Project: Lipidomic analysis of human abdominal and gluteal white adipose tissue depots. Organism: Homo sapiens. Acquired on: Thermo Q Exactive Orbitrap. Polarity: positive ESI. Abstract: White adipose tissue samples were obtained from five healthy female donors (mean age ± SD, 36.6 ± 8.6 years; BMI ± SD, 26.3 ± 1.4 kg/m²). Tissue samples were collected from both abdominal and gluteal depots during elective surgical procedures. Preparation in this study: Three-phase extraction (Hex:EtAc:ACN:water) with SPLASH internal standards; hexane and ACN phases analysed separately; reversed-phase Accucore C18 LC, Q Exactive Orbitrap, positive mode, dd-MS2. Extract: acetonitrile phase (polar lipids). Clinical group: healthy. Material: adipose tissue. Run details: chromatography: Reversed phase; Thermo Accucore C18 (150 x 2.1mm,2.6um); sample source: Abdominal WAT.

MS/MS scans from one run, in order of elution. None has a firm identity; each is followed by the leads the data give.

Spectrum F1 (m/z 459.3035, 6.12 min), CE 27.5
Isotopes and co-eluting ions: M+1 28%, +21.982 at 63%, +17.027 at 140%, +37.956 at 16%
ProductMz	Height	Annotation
57.071	927	C4H9+
235.052	2052	C12H12O3P+
291.115	6797	C16H20O3P+
347.178	10000	C20H28O3P+
351.173	1560
403.240	436	C24H36O3P+ (loss of C4H8)
407.235	3264
Identity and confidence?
Tentatively bis(2,4-ditert-butylphenyl) hydrogen phosphite, CC(C)(C)c1ccc(OP(O)Oc2ccc(C(C)(C)C)cc2C(C)(C)C)c(C(C)(C)C)c1 (C28H43O3P, [M+H]+). Estimated probability 0.60.
Structure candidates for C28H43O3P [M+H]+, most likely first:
0.60 bis(2,4-ditert-butylphenyl) hydrogen phosphite, CC(C)(C)c1ccc(OP(O)Oc2ccc(C(C)(C)C)cc2C(C)(C)C)c(C(C)(C)C)c1
0.40 none of these

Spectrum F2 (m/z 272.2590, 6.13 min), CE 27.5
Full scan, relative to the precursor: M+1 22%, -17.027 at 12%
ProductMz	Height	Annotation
57.071	337	C4H9+
58.066	712	C3H8N+
71.086	258	C5H11+
81.071	73
85.102	151	C6H13+
90.056	175	C3H8NO2+
90.977	322
95.086	82
96.963	117
104.071	2122	C4H10NO2+
109.102	75
123.117	84
195.138	113
212.165	159
219.139	65
254.248	336	C16H32NO+ (loss of H2O)
272.259	10000	precursor
What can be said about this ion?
Likely 2-(Dodecyldimethylammonio)acetate, CCCCCCCCCCCC[N+](C)(C)CC(=O)[O-] or a close isomer (C16H33NO2, [M+H]+). Estimated probability 0.72.
Structure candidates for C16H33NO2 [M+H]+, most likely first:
0.72 2-(Dodecyldimethylammonio)acetate, CCCCCCCCCCCC[N+](C)(C)CC(=O)[O-]
0.28 none of these

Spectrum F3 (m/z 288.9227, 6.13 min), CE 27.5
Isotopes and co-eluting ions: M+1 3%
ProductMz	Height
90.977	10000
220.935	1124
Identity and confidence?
Likely inorganic or metal-containing ion. A better scan would help confirm this. Estimated probability 0.78.

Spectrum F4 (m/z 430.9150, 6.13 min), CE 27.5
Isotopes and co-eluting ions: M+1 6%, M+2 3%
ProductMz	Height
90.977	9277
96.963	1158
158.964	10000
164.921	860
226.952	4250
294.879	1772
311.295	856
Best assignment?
Likely salt cluster ion: C6H6O12Na7+. Estimated probability 0.84.

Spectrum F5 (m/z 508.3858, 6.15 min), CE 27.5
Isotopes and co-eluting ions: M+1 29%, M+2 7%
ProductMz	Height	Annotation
57.071	1044	C4H9+
69.071	1022	C5H9+
83.086	1724	C6H11+
85.102	566	C6H13+
89.060	4785	C4H9O2+
95.086	1676	C7H11+
96.962	784
96.965	1212
97.065	512	C6H9O+
97.102	461	C7H13+
107.071	578	C4H11O3+
107.086	2292	C8H11+
109.102	1277	C8H13+
121.102	2034	C9H13+
133.086	5479	C6H13O3+
135.117	10000	C10H15+
137.133	538	C10H17+
149.118	823	C7H17O3+
149.133	1027	C11H17+
151.097	1317	C6H15O4+
153.128	1086	C10H17O+
177.112	1321	C8H17O4+
191.180	2705	C14H23+
195.123	2150	C8H19O5+
209.190	671	C14H25O+
239.149	1836	C10H23O6+
283.176	981	C12H27O7+
372.168	464
Which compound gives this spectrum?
C26H54NO8+; most likely C26H50O8 as [M+NH4]+. No structure assigned. Estimated probability 0.77.

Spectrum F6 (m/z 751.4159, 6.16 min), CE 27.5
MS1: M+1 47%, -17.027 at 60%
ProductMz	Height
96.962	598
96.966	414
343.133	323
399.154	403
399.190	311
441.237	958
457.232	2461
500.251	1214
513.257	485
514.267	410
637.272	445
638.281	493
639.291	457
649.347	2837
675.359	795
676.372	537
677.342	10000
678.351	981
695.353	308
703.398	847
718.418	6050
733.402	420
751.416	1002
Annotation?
Candidate ion formulas, none certain: C35H64N2O13P+ (83% of fragment height).

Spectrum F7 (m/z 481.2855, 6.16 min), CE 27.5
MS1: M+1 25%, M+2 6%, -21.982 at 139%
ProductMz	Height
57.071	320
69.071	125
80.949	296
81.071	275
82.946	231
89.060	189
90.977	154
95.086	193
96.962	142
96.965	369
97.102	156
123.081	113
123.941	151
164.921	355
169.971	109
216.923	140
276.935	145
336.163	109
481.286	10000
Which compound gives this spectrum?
Best ion formula, uncertain: C28H43NaO3P+. Another ion of the same compound would help confirm this.

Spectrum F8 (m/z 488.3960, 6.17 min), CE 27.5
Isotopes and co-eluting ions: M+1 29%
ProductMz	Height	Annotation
57.071	6558	C4H9+
67.055	885	C5H7+
80.949	3958
81.071	518	C6H9+
89.060	854
90.977	3486
95.086	1503	C7H11+
96.964	2296
99.118	539	C7H15+
109.102	1151	C8H13+
121.065	416	C8H9O+
124.860	408
127.112	5293	C8H15O+
133.086	821
145.123	1903	C8H17O2+
158.965	4094
164.921	863
205.181	619	C11H25O3+
215.129	484	C11H19O4+
216.923	3469
226.952	2847
249.900	413
284.850	587
294.879	1969
313.275	1648	C19H37O3+
327.254	10000	C19H35O4+
352.839	731
453.358	974	C27H49O5+ (loss of H2O + NH3)
Which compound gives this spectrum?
Best ion formula, uncertain: C27H54NO6+.
